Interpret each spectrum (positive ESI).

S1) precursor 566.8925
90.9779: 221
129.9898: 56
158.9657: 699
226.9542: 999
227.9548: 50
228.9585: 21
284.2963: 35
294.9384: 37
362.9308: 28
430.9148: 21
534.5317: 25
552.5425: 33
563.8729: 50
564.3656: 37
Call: Likely inorganic or metal-containing ion. Confidence 0.80. tR 10.6 min.

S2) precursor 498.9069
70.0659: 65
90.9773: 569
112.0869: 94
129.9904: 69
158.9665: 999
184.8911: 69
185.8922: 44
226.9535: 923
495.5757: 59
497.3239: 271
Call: Likely salt cluster ion: C7H3O10F6Na6+. Confidence 0.96. tR 10.3 min.

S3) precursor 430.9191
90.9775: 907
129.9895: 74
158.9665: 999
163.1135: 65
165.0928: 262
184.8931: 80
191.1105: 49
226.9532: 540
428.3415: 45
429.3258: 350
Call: Likely inorganic or metal-containing ion. Confidence 0.80. tR 10.3 min.

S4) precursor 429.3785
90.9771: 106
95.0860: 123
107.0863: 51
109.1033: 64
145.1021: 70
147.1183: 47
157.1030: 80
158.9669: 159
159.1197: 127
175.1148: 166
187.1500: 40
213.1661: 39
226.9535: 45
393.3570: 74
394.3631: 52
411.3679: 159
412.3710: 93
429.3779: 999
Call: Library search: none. Formula: undetermined. Neutral losses: H2O to 411.3679, 2 H2O to 393.3570. Fragments with one fitting formula: 145.1021 C11H13+, 107.0863 C8H11+, 95.0860 C7H11+. tR 9.4 min.

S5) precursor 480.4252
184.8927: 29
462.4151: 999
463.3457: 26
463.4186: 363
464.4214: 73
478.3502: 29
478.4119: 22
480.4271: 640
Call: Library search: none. Candidate ion formulas, none certain: C30H58NOS+ 0.17. Neutral losses: H2O to 462.4151. tR 8.9 min.

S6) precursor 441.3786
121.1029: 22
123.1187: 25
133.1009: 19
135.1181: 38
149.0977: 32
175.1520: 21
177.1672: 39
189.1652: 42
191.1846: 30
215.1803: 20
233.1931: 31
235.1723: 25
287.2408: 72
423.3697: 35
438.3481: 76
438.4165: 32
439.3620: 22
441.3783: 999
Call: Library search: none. Formula: undetermined. Neutral losses: H2O to 423.3697. Fragments with one fitting formula: 149.0977 C10H13O+, 135.1181 C10H15+. tR 8.8 min.

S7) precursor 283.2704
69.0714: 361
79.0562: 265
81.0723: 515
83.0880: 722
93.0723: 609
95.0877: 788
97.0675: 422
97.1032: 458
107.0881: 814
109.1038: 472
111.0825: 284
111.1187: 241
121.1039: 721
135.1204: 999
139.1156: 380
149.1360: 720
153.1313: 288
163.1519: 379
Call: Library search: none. Formula: undetermined. tR 7.1 min.

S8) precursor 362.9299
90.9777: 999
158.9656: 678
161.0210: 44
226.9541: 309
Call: Likely inorganic or metal-containing ion. Confidence 0.80. tR 10.8 min.

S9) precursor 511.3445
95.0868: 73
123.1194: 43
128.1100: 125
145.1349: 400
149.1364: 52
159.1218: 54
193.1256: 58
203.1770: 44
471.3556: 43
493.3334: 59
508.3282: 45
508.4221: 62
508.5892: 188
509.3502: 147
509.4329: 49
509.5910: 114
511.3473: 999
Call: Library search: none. Formula: undetermined. Neutral losses: H2O to 493.3334. Fragments with one fitting formula: 145.1349 C7H17N2O+, 95.0868 C7H11+. tR 8.1 min.

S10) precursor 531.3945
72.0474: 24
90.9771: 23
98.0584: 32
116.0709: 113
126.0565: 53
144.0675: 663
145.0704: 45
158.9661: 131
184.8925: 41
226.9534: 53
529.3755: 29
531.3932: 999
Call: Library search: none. Formula: undetermined. Fragments with one fitting formula: 126.0565 C6H8NO2+, 116.0709 C5H10NO2+. tR 9.7 min.

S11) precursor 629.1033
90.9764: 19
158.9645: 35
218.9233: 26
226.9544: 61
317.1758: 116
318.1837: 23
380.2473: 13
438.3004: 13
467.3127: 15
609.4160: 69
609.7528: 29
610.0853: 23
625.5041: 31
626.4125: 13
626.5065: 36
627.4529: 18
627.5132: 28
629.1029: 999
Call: Likely inorganic or metal-containing ion. This scan alone may not settle the call. Confidence 0.78. tR 10.6 min.

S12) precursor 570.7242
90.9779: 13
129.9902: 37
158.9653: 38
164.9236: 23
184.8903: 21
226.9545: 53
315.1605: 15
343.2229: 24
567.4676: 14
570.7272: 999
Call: Likely inorganic or metal-containing ion. Confidence 0.80. tR 10.0 min.

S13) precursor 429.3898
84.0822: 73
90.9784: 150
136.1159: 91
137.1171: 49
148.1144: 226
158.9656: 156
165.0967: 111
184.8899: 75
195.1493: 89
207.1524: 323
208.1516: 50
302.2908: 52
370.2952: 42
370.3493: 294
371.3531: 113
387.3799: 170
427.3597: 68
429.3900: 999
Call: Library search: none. Formula: undetermined. Neutral losses: C2H2O to 387.3799. Fragments with one fitting formula: 84.0822 C5H10N+. Possible markers: 84.0822 (lysine or pipecolate immonium). tR 8.9 min.

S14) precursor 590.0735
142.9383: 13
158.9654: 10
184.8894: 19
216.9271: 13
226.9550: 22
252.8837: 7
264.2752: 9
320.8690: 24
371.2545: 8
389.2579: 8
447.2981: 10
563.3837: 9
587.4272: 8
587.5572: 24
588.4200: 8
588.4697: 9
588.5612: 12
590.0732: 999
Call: Likely inorganic or metal-containing ion. Confidence 0.80. tR 10.2 min.

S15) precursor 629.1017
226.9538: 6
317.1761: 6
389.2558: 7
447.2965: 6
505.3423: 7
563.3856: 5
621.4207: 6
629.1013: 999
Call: Likely inorganic or metal-containing ion. This scan alone may not settle the call. Confidence 0.67. tR 10.7 min.

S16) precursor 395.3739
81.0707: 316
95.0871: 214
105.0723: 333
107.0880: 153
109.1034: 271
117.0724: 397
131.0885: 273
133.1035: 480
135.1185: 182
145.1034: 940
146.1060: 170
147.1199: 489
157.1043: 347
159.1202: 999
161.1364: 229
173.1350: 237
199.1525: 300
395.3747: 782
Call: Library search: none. Formula: undetermined. Fragments with one fitting formula: 81.0707 C6H9+. tR 7.7 min.

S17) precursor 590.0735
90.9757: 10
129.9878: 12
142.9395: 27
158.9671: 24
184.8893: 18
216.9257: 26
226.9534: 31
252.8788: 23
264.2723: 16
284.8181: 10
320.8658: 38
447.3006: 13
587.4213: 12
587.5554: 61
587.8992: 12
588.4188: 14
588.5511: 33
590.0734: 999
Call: Likely inorganic or metal-containing ion. This scan alone may not settle the call. Confidence 0.78. tR 10.2 min.

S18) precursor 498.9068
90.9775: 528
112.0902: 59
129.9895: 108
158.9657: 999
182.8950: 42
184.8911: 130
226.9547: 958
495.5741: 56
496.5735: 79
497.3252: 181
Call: Likely salt cluster ion: C7H3O10F6Na6+. Confidence 0.96. tR 10.3 min.

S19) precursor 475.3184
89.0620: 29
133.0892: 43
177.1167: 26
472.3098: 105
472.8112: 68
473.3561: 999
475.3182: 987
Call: Ion formula probably C27H43N2O5+. The call may need more than this one scan. tR 7.1 min.

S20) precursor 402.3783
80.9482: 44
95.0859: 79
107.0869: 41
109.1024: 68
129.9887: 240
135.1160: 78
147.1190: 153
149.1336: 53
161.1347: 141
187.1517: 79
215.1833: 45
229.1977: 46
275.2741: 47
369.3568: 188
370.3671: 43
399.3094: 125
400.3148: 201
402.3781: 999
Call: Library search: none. Formula: undetermined. Fragments with one fitting formula: 149.1336 C11H17+, 109.1024 C8H13+, 95.0859 C7H11+. tR 10.3 min.

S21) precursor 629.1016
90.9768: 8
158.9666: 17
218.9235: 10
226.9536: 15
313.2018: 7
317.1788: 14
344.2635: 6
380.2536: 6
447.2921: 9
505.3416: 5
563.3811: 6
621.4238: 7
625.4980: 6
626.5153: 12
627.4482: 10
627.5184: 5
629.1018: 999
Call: Likely inorganic or metal-containing ion. This scan alone may not settle the call. Confidence 0.78. tR 10.6 min.

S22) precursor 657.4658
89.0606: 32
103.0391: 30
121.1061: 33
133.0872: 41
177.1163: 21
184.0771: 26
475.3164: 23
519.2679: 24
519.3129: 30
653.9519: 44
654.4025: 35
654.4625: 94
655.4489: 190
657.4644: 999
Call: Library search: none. Formula: undetermined. Fragments with one fitting formula: 133.0872 C6H13O3+, 103.0391 C4H7O3+, 89.0606 C4H9O2+. Possible markers: 133.0872 (polyethylene glycol unit), 89.0606 (polyethylene glycol unit). tR 8.2 min.

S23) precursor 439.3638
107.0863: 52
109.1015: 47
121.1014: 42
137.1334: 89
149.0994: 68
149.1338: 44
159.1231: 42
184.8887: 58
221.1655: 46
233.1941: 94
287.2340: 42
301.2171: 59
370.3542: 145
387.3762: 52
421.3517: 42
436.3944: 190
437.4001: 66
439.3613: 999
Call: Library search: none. Formula: undetermined. Neutral losses: H2O to 421.3517. Fragments with one fitting formula: 137.1334 C10H17+, 109.1015 C8H13+, 107.0863 C8H11+. tR 9.1 min.

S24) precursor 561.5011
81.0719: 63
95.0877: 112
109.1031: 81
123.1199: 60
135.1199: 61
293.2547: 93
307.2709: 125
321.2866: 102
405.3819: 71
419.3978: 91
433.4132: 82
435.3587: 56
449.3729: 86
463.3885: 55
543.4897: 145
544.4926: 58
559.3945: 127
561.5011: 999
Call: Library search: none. Formula: undetermined. Neutral losses: H2O to 543.4897. tR 6.8 min.

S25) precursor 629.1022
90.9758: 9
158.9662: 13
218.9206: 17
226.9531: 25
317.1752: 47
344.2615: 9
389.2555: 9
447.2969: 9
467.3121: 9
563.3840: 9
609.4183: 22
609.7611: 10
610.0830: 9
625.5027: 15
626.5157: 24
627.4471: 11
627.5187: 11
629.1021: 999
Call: Likely inorganic or metal-containing ion. This scan alone may not settle the call. Confidence 0.78. tR 10.6 min.

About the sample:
Source: Homo sapiens
Acquired on: impact
Material: Urine
Method: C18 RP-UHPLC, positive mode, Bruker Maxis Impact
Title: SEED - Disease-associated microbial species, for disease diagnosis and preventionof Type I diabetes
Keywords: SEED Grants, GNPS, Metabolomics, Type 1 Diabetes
